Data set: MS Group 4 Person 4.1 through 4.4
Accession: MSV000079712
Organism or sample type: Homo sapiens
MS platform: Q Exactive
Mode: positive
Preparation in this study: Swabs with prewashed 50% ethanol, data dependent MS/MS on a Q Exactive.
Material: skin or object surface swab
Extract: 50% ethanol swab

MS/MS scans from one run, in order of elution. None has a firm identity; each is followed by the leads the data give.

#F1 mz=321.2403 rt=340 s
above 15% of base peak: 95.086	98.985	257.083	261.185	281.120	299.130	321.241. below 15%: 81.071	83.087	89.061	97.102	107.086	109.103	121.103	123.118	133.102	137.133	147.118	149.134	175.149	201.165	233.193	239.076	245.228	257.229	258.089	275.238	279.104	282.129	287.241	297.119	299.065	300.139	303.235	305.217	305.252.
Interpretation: Ion formula probably C18H34NaO3+. This scan alone may not settle the call.

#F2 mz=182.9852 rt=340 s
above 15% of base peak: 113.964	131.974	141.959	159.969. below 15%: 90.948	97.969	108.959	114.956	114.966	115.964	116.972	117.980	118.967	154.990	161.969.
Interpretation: Likely inorganic or metal-containing ion. Estimated probability 0.80.

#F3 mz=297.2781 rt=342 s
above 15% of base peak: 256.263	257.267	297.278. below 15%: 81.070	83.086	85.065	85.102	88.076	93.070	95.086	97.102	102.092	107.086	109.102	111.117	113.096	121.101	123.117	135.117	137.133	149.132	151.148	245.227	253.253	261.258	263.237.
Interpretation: C19H37O2+; most likely C19H36O2 as [M+H]+. No structure assigned. Some main peaks are unassigned, so the spectrum may be mixed.

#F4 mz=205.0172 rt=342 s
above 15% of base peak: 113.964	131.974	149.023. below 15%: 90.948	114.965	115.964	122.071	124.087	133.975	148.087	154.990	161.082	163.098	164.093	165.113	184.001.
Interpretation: Reads as iron adduct ion (FeC7H9N4+). Estimated probability 0.77.

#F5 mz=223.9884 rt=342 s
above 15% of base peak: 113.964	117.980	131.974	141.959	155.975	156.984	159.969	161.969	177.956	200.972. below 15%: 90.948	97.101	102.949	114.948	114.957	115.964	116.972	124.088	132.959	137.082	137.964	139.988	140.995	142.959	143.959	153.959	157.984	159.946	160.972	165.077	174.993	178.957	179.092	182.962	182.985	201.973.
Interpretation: Likely inorganic or metal-containing ion. Estimated probability 0.80.

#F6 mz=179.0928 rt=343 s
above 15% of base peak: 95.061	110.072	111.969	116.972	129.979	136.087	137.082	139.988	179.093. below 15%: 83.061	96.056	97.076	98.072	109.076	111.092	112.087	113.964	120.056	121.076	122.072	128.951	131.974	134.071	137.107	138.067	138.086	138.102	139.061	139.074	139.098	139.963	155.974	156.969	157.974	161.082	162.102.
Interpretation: C8H11N4O+; most likely C8H10N4O as [M+H]+. No structure assigned. Estimated probability 0.81.
Peak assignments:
- 83.061 = C4H7N2+
- 95.061 = C5H7N2+
- 96.056 = C4H6N3+
- 97.076 = C5H9N2+
- 110.072 = C5H8N3+
- 111.092 = C6H11N2+
- 112.087 = C5H10N3+
- 120.056 = C6H6N3+
- 122.072 = C6H8N3+
- 134.071 = C7H8N3+
- 136.087 = C7H10N3+
- 137.082 = C6H9N4+
- 138.067 = C6H8N3O+
- 139.061 = C5H7N4O+
- 161.082 = C8H9N4+
- 179.093 = C8H11N4O+ (precursor)

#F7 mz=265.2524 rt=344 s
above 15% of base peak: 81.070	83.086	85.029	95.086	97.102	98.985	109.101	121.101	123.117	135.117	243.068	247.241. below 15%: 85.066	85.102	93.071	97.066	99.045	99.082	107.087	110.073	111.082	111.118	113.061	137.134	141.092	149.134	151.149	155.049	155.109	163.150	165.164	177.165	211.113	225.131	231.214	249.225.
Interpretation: Fragments with one fitting formula: 165.164 C12H21+, 135.117 C10H15+, 123.117 C9H15+, 121.101 C9H13+, 109.101 C8H13+, 97.102 C7H13+, 95.086 C7H11+, 85.102 C6H13+, 83.086 C6H11+, 81.070 C6H9+.

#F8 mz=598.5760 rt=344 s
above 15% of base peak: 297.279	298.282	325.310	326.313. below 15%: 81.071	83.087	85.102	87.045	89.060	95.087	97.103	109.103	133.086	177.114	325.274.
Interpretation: C37H76NO4+; most likely C37H72O4 as [M+NH4]+. No structure assigned.

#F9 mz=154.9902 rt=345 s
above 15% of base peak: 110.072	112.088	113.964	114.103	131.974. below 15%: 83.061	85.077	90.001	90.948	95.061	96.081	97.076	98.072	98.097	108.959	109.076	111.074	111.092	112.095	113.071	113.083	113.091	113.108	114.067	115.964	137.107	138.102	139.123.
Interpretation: Reads as iron adduct ion (FeC4H7N2O+). This scan alone may not settle the call. Estimated probability 0.93.

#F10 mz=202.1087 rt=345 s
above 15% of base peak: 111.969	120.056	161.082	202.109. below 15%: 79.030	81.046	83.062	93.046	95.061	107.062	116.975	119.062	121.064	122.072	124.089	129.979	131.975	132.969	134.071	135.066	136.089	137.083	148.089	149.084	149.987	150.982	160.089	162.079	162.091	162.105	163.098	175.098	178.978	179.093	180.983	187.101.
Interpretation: Ion formula probably C10H12N5+. Estimated probability 0.86.
Peak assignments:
- 95.061 = C5H7N2+
- 120.056 = C6H6N3+
- 122.072 = C6H8N3+
- 134.071 = C7H8N3+
- 135.066 = C6H7N4+
- 161.082 = C8H9N4+
- 162.079 = C7H8N5+
- 162.091 = C8H10N4+•
- 163.098 = C8H11N4+
- 175.098 = C9H11N4+
- 202.109 = C10H12N5+ (precursor)

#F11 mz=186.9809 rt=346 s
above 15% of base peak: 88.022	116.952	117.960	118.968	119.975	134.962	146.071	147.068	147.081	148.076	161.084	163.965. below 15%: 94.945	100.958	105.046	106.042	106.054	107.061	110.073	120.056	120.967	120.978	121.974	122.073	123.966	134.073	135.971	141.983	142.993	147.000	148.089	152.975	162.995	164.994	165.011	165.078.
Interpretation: Likely inorganic or metal-containing ion. This scan alone may not settle the call. Estimated probability 0.78.

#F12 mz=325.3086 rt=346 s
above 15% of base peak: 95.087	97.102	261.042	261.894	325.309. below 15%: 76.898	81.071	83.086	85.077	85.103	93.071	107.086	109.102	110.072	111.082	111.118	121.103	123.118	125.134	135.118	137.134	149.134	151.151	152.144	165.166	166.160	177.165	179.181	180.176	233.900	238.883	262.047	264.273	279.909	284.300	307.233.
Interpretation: Composition C21H41O2+; not identified further. This scan alone may not settle the call.

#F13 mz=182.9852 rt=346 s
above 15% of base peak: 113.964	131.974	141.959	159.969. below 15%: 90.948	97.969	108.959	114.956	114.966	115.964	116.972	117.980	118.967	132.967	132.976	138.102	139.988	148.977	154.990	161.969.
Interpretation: Likely inorganic or metal-containing ion. Estimated probability 0.80.

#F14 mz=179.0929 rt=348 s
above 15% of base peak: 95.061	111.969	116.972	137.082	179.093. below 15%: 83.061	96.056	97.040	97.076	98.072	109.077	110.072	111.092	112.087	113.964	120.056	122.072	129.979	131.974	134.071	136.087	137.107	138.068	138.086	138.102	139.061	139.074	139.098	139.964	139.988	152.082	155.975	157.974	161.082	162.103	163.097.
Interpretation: C8H11N4O+; most likely C8H10N4O as [M+H]+. No structure assigned. Estimated probability 0.83.
Peak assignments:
- 95.061 = C5H7N2+
- 96.056 = C4H6N3+
- 97.076 = C5H9N2+
- 110.072 = C5H8N3+
- 111.092 = C6H11N2+
- 112.087 = C5H10N3+
- 120.056 = C6H6N3+
- 122.072 = C6H8N3+
- 136.087 = C7H10N3+
- 137.082 = C6H9N4+
- 139.061 = C5H7N4O+
- 161.082 = C8H9N4+
- 179.093 = C8H11N4O+ (precursor)

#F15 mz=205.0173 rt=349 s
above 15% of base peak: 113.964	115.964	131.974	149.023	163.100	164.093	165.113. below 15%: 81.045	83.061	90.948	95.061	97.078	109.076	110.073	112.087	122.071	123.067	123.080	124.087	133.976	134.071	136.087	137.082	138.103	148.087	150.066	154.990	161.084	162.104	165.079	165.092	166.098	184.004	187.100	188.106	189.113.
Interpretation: Reads as iron adduct ion (FeC7H9N4+). Estimated probability 0.77.

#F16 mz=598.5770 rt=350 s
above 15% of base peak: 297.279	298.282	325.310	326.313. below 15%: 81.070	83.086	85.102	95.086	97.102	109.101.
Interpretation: C37H76NO4+; most likely C37H72O4 as [M+NH4]+. No structure assigned. Estimated probability 0.99.
Peak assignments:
- 85.102 = C6H13+
- 95.086 = C7H11+
- 297.279 = C19H37O2+
- 325.310 = C21H41O2+
Structure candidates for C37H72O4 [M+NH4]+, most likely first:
- 2-hexadecanoyloxypropyl octadecanoate, CCCCCCCCCCCCCCCCCC(=O)OCC(C)OC(=O)CCCCCCCCCCCCCCC: 0.23
- 1-hexadecanoyloxypropan-2-yl octadecanoate, CCCCCCCCCCCCCCCCCC(=O)OC(C)COC(=O)CCCCCCCCCCCCCCC: 0.17
- 3-hexadecanoyloxypropyl octadecanoate, CCCCCCCCCCCCCCCCCC(=O)OCCCOC(=O)CCCCCCCCCCCCCCC: 0.03
- something else: 0.57
